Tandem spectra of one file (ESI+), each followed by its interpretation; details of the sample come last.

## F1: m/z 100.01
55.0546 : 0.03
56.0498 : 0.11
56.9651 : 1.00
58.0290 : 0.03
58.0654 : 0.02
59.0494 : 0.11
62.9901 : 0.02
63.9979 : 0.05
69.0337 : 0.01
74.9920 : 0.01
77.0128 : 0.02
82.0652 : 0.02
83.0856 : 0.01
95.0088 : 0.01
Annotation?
Not annotated. tR 37.2 min.

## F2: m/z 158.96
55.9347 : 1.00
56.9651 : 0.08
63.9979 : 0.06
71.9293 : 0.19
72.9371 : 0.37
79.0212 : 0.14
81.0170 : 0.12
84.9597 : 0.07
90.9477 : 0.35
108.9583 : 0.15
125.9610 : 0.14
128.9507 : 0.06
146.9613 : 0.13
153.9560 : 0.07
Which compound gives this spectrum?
Likely inorganic or metal-containing ion. Estimated probability 0.80. tR 37.3 min.

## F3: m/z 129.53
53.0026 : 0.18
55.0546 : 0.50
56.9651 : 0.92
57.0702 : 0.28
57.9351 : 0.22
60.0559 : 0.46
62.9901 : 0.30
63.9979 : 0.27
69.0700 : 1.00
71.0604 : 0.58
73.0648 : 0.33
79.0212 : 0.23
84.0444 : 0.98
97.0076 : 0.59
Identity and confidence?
No confident match or formula. tR 37.3 min.

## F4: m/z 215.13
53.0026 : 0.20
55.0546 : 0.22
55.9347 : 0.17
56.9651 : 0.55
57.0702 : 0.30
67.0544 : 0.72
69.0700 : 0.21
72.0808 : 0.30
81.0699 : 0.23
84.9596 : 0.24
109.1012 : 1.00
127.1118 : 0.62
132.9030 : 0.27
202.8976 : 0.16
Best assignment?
Small ions: 109.1012 C8H13+, 81.0699 C6H9+, 72.0808 C4H10N+, 69.0700 C5H9+, 67.0544 C5H7+, 57.0702 C4H9+, 55.0546 C4H7+. tR 37.3 min.

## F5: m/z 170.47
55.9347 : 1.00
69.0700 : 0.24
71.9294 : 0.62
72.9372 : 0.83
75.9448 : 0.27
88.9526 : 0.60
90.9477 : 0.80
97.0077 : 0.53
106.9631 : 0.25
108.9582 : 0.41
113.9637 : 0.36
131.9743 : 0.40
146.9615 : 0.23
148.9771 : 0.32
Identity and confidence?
No annotation. tR 37.4 min.

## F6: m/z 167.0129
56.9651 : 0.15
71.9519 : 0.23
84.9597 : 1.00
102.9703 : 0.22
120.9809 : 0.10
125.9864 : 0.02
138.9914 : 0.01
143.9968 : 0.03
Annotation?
Reads as calcium adduct ion (CaC5H7N2O2+). Estimated probability 0.75. tR 37.4 min.

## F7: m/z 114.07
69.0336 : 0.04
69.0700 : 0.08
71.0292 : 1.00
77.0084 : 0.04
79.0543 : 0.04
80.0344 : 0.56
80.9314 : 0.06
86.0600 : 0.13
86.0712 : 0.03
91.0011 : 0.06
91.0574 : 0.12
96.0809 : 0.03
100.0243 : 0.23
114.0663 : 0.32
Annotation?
Unassigned. tR 37.4 min.

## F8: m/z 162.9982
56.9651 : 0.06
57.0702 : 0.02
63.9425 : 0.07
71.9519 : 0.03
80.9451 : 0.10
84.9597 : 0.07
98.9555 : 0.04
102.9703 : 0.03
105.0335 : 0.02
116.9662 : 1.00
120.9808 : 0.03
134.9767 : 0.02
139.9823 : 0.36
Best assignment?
Likely inorganic or metal-containing ion. Estimated probability 0.80. tR 37.4 min.

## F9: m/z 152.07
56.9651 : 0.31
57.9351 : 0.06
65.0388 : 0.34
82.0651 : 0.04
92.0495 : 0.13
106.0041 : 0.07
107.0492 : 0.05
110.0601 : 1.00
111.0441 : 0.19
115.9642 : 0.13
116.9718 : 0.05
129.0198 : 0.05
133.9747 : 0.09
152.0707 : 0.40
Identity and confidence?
Small ions: 111.0441 C6H7O2+, 110.0601 C6H8NO+, 107.0492 C7H7O+, 92.0495 C6H6N+, 65.0388 C5H5+. tR 37.6 min.

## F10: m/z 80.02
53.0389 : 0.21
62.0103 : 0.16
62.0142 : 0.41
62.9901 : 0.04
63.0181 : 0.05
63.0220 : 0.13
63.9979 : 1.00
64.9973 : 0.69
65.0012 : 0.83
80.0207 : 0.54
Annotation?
Unknown. tR 37.6 min.

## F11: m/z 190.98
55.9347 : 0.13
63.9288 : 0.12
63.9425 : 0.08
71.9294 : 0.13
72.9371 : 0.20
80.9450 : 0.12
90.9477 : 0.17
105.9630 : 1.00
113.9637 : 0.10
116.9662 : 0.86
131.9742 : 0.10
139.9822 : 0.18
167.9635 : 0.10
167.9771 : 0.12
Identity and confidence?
Likely inorganic or metal-containing ion. Estimated probability 0.80. tR 37.6 min.

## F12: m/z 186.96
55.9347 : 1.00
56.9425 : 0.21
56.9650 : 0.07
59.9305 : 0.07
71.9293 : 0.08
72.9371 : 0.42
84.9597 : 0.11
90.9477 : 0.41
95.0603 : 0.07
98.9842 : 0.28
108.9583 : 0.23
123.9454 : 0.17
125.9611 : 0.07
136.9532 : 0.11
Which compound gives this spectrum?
Likely inorganic or metal-containing ion. Estimated probability 0.80. tR 37.6 min.

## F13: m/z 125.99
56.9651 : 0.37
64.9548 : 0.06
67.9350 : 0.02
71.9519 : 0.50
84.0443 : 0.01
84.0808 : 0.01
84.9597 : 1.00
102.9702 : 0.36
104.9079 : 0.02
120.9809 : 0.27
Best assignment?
Likely inorganic or metal-containing ion. Estimated probability 0.80. tR 37.7 min.

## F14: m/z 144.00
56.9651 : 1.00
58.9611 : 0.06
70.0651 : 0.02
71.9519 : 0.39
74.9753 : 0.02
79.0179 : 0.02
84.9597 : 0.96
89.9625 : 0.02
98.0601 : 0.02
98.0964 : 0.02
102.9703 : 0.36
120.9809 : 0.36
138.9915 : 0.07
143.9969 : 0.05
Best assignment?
Likely inorganic or metal-containing ion. Estimated probability 0.80. tR 37.7 min.

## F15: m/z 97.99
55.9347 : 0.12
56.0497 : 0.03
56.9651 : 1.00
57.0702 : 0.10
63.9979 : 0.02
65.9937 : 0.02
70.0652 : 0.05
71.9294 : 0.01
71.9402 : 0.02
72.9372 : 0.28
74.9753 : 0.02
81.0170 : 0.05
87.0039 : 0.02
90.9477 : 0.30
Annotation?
Likely inorganic or metal-containing ion. Estimated probability 0.80. tR 37.7 min.

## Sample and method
Acquired on: Q Exactive
Method: MS/MS fragmentation, positive mode
Material: metabolite standard mixture 3 (sugars, organic acids, phosphates, nucleotides)
Run type: standard
Title: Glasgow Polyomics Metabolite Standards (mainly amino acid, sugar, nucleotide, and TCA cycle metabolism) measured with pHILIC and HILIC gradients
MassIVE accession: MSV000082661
